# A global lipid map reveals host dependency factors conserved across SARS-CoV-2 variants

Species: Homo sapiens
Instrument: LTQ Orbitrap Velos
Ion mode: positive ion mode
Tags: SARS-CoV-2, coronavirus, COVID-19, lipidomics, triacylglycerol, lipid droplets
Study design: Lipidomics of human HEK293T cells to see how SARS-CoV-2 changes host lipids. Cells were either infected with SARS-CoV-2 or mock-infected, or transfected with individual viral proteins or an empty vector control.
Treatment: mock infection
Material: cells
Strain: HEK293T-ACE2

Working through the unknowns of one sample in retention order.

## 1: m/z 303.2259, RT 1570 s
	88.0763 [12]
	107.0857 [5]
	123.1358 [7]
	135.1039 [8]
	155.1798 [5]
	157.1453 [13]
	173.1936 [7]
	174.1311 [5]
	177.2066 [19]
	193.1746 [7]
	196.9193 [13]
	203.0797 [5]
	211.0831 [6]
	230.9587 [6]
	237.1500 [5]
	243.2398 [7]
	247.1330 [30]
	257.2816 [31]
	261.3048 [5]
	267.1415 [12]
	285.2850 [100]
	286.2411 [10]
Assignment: Ion formula probably C13H32N2NaO4+. Another ion of the same compound would help confirm this. Much of the strong signal is not assigned to this ion.

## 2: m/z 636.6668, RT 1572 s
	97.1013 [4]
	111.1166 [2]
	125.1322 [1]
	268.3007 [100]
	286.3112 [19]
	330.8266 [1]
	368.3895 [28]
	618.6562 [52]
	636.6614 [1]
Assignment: Tentatively N-[(2S,3R)-3-hydroxyoctadecan-2-yl]tetracosanamide, CCCCCCCCCCCCCCCCCCCCCCCC(=O)NC(C)C(O)CCCCCCCCCCCCCCC or a related isomer (C42H85NO2, [M+H]+).
Possible structures for C42H85NO2 [M+H]+ (probability): 53% N-[(2S,3R)-3-hydroxyoctadecan-2-yl]tetracosanamide, CCCCCCCCCCCCCCCCCCCCCCCC(=O)NC(C)C(O)CCCCCCCCCCCCCCC; 5% N-(1-hydroxyoctadecan-2-yl)tetracosanamide, CCCCCCCCCCCCCCCCCCCCCCCC(=O)NC(CO)CCCCCCCCCCCCCCCC; 42% other
Peak assignments: 268.3007: C18H38N+; 286.3112: C18H40NO+; 368.3895: C24H50NO+; 618.6562: C42H84NO+ loss of H2O; 636.6614: C42H86NO2+ precursor

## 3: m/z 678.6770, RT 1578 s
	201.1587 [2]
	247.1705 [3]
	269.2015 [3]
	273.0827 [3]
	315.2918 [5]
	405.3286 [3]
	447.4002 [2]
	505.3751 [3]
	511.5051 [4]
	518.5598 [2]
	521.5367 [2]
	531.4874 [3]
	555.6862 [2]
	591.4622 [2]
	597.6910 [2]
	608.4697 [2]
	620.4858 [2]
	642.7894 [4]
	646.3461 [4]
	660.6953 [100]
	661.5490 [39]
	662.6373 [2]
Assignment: Ion formula probably C44H88NO3+. Much of the strong signal is not assigned to this ion.

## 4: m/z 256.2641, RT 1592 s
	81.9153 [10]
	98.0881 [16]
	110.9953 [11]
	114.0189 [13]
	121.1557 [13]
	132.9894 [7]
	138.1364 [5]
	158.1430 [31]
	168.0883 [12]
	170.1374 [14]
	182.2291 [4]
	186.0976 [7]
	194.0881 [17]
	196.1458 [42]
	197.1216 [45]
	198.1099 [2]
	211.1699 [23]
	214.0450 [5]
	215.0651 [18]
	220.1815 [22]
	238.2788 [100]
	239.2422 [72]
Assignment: Ion formula probably C16H34NO+. Much of the strong signal is not assigned to this ion.

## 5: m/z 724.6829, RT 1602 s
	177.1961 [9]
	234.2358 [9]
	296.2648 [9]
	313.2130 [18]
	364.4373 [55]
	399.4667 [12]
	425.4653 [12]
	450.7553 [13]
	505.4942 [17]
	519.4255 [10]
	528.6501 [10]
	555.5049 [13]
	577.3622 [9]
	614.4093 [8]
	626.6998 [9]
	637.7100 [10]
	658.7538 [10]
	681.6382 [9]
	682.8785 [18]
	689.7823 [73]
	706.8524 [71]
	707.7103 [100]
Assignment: Ion formula probably C45H90NO5+. A better scan would help confirm this. Much of the strong signal is not assigned to this ion.

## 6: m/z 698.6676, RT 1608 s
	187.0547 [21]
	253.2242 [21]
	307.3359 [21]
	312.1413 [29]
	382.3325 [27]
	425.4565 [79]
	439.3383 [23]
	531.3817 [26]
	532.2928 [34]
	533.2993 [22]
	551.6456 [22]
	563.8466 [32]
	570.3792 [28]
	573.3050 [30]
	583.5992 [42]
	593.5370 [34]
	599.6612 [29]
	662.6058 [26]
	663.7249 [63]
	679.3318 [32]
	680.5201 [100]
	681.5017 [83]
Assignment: Ion formula probably C43H88NO5+. Much of the strong signal is not assigned to this ion.

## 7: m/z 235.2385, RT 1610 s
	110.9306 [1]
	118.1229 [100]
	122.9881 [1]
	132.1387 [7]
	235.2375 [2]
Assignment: Ion formula probably C12H31N2O2+.
Peak assignments: 118.1229: C6H16NO+; 132.1387: C7H18NO+; 235.2375: C12H31N2O2+ precursor

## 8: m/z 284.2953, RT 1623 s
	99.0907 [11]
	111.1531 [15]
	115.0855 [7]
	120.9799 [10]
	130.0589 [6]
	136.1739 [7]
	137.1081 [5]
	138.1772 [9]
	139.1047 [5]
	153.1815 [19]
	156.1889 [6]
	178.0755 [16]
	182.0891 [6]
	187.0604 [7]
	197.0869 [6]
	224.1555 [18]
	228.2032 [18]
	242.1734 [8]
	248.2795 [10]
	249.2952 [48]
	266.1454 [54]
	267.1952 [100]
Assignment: Ion formula probably C18H38NO+. Much of the strong signal is not assigned to this ion.
